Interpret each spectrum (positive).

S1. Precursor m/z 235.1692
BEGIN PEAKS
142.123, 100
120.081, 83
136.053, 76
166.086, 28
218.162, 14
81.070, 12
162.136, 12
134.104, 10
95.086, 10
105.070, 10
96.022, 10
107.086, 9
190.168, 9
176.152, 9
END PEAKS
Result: By mass alone: 107.086 C8H11+, 105.070 C8H9+, 95.086 C7H11+, 81.070 C6H9+. Formula: undetermined. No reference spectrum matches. Observed at 603 s.

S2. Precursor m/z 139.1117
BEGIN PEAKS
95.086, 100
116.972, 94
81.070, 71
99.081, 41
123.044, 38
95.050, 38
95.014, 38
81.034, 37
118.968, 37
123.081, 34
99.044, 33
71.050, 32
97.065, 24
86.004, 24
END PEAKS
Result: Neutral losses: C3H6 to 97.065, C5H8 to 71.050. By mass alone: 123.081 C8H11O+, 99.081 C6H11O+, 97.065 C6H9O+, 95.086 C7H11+, 95.050 C6H7O+, 81.070 C6H9+, 81.034 C5H5O+, 71.050 C4H7O+. Formula: undetermined. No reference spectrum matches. Observed at 603 s.

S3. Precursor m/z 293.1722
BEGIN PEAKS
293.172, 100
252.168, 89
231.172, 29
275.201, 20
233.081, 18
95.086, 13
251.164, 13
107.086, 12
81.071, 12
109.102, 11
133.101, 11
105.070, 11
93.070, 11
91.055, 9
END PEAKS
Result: Ion formula probably C15H26NaO4+. A better scan would help confirm this. Observed at 604 s.

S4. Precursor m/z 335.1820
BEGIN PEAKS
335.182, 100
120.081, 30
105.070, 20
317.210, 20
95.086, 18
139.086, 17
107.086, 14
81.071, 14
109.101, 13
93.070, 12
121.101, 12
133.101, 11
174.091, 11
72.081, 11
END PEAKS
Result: By mass alone: 139.086 C7H11N2O+, 133.101 C10H13+, 121.101 C9H13+, 120.081 C8H10N+, 109.101 C8H13+, 107.086 C8H11+, 105.070 C8H9+, 95.086 C7H11+, 93.070 C7H9+, 81.071 C6H9+, 72.081 C4H10N+. Possible markers: 120.081 (phenylalanine immonium). Formula: undetermined. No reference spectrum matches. Observed at 604 s.

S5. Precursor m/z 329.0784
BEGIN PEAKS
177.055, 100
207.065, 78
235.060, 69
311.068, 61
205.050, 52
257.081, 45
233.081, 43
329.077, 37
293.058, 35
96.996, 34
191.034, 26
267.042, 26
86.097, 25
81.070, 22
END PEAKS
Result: Neutral losses: H2O to 311.068, 2 H2O to 293.058. By mass alone: 86.097 C5H12N+, 81.070 C6H9+. Possible markers: 86.097 (leucine or isoleucine immonium). Formula: undetermined. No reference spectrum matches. Observed at 605 s.

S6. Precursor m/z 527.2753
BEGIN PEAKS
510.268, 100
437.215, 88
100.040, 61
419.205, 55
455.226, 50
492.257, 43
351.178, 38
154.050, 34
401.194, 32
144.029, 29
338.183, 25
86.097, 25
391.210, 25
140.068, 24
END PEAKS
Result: Ion formula probably C29H39N2O7+. Observed at 606 s.

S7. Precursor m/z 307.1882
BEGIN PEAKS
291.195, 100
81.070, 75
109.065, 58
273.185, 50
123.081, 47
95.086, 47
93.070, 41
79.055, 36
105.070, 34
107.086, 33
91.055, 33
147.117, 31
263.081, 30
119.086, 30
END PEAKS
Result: By mass alone: 123.081 C8H11O+, 109.065 C7H9O+, 107.086 C8H11+, 105.070 C8H9+, 95.086 C7H11+, 93.070 C7H9+, 91.055 C7H7+, 81.070 C6H9+, 79.055 C6H7+. Possible markers: 91.055 (benzyl or tropylium). Formula: undetermined. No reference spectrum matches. Observed at 606 s.

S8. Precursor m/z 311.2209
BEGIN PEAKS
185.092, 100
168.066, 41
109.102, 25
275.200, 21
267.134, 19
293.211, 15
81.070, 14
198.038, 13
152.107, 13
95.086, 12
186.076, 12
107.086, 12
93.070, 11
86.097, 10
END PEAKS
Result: Neutral losses: H2O to 293.211, 2 H2O to 275.200. By mass alone: 109.102 C8H13+, 107.086 C8H11+, 95.086 C7H11+, 93.070 C7H9+, 86.097 C5H12N+, 81.070 C6H9+. Formula: undetermined. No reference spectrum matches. Observed at 607 s.

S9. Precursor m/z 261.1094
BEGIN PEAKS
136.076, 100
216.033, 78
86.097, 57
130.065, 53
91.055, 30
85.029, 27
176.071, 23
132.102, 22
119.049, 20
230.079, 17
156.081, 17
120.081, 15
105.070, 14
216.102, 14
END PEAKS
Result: By mass alone: 156.081 C11H10N+, 136.076 C8H10NO+, 132.102 C6H14NO2+, 130.065 C9H8N+, 120.081 C8H10N+, 105.070 C8H9+, 91.055 C7H7+, 86.097 C5H12N+, 85.029 C4H5O2+. Possible markers: 136.076 (tyrosine immonium), 130.065 (indole methylene), 91.055 (benzyl or tropylium). Formula: undetermined. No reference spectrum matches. Observed at 608 s.

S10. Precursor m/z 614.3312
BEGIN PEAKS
292.227, 100 [C18H30NO2+]
84.045, 99 [C4H6NO+]
113.035, 26 [C4H5N2O2+]
70.066, 21 [C4H8N+]
95.086, 17 [C7H11+]
448.268, 16
109.101, 14 [C8H13+]
83.086, 13 [C6H11+]
86.097, 12 [C5H12N+]
96.045, 10 [C5H6NO+]
135.117, 10 [C10H15+]
81.070, 9 [C6H9+]
204.065, 9 [C11H10NO3+]
560.295, 8
END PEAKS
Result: Ion formula probably C29H48N3O11+. Observed at 609 s.

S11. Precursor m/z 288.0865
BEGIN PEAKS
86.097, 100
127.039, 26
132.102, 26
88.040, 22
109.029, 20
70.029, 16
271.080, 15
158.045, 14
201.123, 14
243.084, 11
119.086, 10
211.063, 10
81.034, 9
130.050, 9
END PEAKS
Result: Ion formula probably C15H14NO5+. Observed at 609 s.

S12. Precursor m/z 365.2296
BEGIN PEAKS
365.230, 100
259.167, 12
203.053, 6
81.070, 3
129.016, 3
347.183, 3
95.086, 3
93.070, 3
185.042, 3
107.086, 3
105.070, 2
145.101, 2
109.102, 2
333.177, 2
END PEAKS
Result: By mass alone: 145.101 C11H13+, 109.102 C8H13+, 107.086 C8H11+, 105.070 C8H9+, 95.086 C7H11+, 93.070 C7H9+, 81.070 C6H9+. Formula: undetermined. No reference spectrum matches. Observed at 609 s.

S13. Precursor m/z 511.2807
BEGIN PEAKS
495.279, 100
140.069, 71
139.086, 57 [C7H11N2O+]
477.272, 55
183.076, 54 [C8H11N2O3+]
70.066, 36 [C4H8N+]
86.097, 33 [C5H12N+]
122.061, 29 [C7H8NO+]
97.077, 23 [C5H9N2+]
422.232, 22
459.261, 22 [C26H37NO6+•]
109.102, 21 [C8H13+]
138.055, 20 [C7H8NO2+]
81.071, 19 [C6H9+]
END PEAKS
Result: Ion C29H39N2O6+, likely [M+H]+ of C29H38N2O6; structure open. A better scan would help confirm this. Observed at 610 s.
Possible structures for C29H38N2O6 [M+H]+ (probability): Maltophilin, CCC1CC2CC3C4CC=CC(=O)NCCC(O)C5NC(=O)C(=C(O)C=CC4CC(=O)C3C2C1C)C5=O: 0.15; 10-epi-FI-2, CCC1CC2CC3C4CC=CC(=O)NCCCC5NC(=O)C(=C(O)C=CC4CC(=O)C3C2(O)C1C)C5=O: 0.03; not listed: 0.82

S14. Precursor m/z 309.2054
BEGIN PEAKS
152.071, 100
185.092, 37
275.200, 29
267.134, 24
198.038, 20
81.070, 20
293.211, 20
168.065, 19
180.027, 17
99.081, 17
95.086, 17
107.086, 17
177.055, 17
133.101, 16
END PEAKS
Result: By mass alone: 133.101 C10H13+, 107.086 C8H11+, 99.081 C6H11O+, 95.086 C7H11+, 81.070 C6H9+. Formula: undetermined. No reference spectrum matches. Observed at 611 s.

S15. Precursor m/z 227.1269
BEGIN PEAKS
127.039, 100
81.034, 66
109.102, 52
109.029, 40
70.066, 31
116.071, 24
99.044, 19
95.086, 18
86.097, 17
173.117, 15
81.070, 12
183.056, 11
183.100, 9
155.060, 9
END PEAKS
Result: Neutral losses: C5H8O4 to 95.086, C6H10O4 to 81.070. By mass alone: 173.117 C9H17O3+, 127.039 C6H7O3+, 109.102 C8H13+, 109.029 C6H5O2+, 99.044 C5H7O2+, 95.086 C7H11+, 86.097 C5H12N+, 81.070 C6H9+, 81.034 C5H5O+, 70.066 C4H8N+. Possible markers: 86.097 (leucine or isoleucine immonium), 70.066 (proline immonium). Formula: undetermined. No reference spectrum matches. Observed at 611 s.

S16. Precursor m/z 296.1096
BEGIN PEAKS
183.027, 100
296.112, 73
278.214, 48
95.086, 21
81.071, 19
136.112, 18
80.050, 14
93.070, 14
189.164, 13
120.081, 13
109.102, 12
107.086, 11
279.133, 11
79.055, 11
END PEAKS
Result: By mass alone: 120.081 C8H10N+, 109.102 C8H13+, 107.086 C8H11+, 95.086 C7H11+, 93.070 C7H9+, 81.071 C6H9+, 80.050 C5H6N+. Formula: undetermined. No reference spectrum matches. Observed at 612 s.

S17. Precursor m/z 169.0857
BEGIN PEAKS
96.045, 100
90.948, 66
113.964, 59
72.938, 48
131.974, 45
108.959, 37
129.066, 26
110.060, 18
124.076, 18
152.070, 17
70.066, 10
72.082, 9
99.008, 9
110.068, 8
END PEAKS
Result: Composition C9H13O3+; not identified further. A better scan would help confirm this. Some main peaks are unassigned, so the spectrum may be mixed. Observed at 615 s.

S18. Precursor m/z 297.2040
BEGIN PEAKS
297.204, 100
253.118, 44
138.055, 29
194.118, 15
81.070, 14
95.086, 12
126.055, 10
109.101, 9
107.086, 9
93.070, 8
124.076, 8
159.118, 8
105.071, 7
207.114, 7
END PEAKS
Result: By mass alone: 95.086 C7H11+, 93.070 C7H9+, 81.070 C6H9+. Formula: undetermined. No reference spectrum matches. Observed at 619 s.

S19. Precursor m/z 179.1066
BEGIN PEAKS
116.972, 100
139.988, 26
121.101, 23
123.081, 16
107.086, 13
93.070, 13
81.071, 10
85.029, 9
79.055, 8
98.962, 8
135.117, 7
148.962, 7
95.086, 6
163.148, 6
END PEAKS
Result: Composition C11H15O2+; not identified further. Some main peaks are unassigned, so the spectrum may be mixed. Observed at 620 s.

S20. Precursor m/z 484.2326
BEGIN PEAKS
107.086, 100 [C8H11+]
159.117, 50 [C12H15+]
85.065, 48 [C5H9O+]
172.088, 35 [C12H12O+•]
452.206, 28 [C26H30NO6+ (loss of CH4O)]
376.139, 24 [C19H22NO7+]
187.112, 24 [C13H15O+]
105.070, 14 [C8H9+]
131.086, 14 [C10H11+]
91.055, 13 [C7H7+]
262.070, 13
157.101, 12 [C12H13+]
214.123, 12 [C14H16NO+]
79.055, 12 [C6H7+]
END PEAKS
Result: Ion formula probably C27H34NO7+. Observed at 623 s.

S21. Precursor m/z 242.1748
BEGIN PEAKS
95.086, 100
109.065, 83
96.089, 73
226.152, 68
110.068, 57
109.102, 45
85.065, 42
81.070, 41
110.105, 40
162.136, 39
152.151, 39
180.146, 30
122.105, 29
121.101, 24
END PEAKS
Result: Ion C13H24NO3+, likely [M+NH4]+ of C13H20O3; structure open. Some main peaks are unassigned, so the spectrum may be mixed. Observed at 624 s.

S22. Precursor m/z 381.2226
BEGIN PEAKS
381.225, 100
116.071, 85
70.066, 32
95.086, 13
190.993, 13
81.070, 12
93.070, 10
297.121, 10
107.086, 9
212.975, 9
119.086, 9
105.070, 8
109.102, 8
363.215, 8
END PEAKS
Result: By mass alone: 119.086 C9H11+, 116.071 C5H10NO2+, 109.102 C8H13+, 107.086 C8H11+, 105.070 C8H9+, 95.086 C7H11+, 93.070 C7H9+, 81.070 C6H9+. Formula: undetermined. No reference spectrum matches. Observed at 626 s.

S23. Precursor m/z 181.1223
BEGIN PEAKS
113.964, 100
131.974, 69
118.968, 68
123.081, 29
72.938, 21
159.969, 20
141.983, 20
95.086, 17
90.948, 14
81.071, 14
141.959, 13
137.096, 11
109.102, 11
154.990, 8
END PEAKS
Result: Ion formula probably C11H17O2+. A better scan would help confirm this. Some main peaks are unassigned, so the spectrum may be mixed. Observed at 632 s.

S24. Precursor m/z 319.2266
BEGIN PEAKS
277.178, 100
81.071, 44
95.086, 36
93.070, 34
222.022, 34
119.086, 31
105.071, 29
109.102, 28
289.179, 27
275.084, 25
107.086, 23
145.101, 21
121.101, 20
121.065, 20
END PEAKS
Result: By mass alone: 121.101 C9H13+, 121.065 C8H9O+, 119.086 C9H11+, 109.102 C8H13+, 107.086 C8H11+, 105.071 C8H9+, 95.086 C7H11+, 93.070 C7H9+, 81.071 C6H9+. Formula: undetermined. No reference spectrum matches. Observed at 635 s.

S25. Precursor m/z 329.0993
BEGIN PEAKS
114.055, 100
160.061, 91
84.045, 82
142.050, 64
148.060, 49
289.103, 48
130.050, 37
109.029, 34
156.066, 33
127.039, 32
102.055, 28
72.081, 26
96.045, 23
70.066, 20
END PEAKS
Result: By mass alone: 156.066 C7H10NO3+, 142.050 C6H8NO3+, 130.050 C5H8NO3+, 127.039 C6H7O3+, 114.055 C5H8NO2+, 109.029 C6H5O2+, 102.055 C4H8NO2+, 96.045 C5H6NO+, 84.045 C4H6NO+, 72.081 C4H10N+, 70.066 C4H8N+. Possible markers: 84.045 (glutamate or glutamine fragment), 70.066 (proline immonium). Formula: undetermined. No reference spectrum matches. Observed at 636 s.

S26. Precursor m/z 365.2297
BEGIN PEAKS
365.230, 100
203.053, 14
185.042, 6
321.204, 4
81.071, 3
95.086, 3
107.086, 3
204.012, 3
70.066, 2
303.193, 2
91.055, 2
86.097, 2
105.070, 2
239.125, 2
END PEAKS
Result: By mass alone: 107.086 C8H11+, 105.070 C8H9+, 95.086 C7H11+, 91.055 C7H7+, 86.097 C5H12N+, 81.071 C6H9+, 70.066 C4H8N+. Possible markers: 70.066 (proline immonium). Formula: undetermined. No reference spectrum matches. Observed at 636 s.

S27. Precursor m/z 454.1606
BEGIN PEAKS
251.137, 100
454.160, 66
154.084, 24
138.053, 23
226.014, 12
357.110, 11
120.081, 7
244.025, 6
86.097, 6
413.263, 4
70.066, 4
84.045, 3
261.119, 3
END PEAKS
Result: By mass alone: 120.081 C8H10N+, 86.097 C5H12N+. Formula: undetermined. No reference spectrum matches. Observed at 637 s.

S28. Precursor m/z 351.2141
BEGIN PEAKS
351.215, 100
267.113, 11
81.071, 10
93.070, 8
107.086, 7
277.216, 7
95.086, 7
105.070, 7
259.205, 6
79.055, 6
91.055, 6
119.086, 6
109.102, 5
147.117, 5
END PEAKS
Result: By mass alone: 147.117 C11H15+, 119.086 C9H11+, 109.102 C8H13+, 107.086 C8H11+, 105.070 C8H9+, 95.086 C7H11+, 93.070 C7H9+, 91.055 C7H7+, 81.071 C6H9+, 79.055 C6H7+. Possible markers: 91.055 (benzyl or tropylium). Formula: undetermined. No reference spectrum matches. Observed at 637 s.

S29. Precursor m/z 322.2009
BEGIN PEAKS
191.107, 100 [C12H15O2+]
163.112, 73 [C11H15O+]
119.086, 53 [C9H11+]
145.101, 52 [C11H13+]
86.097, 17 [C5H12N+]
117.070, 15 [C9H9+]
91.055, 15 [C7H7+]
121.101, 12 [C9H13+]
135.117, 9 [C10H15+]
93.070, 8 [C7H9+]
105.070, 7 [C8H9+]
147.117, 6 [C11H15+]
107.086, 6 [C8H11+]
79.055, 6 [C6H7+]
END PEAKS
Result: Likely CFA-L-isoleucine, CCC1C=C(C(=O)NC(C(=O)O)C(C)CC)C2CCC(=O)C2C1 or a close isomer (C18H27NO4, [M+H]+). Class: Carboxylic acids and derivatives. Observed at 639 s.
Possible structures for C18H27NO4 [M+H]+ (probability): CFA-L-isoleucine, CCC1C=C(C(=O)NC(C(=O)O)C(C)CC)C2CCC(=O)C2C1: 0.44; not listed: 0.56

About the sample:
Source: Streptomyces clavuligerus
Instrument: Q Exactive
Extract: methanol
Genotype: nocE overexpression
Title: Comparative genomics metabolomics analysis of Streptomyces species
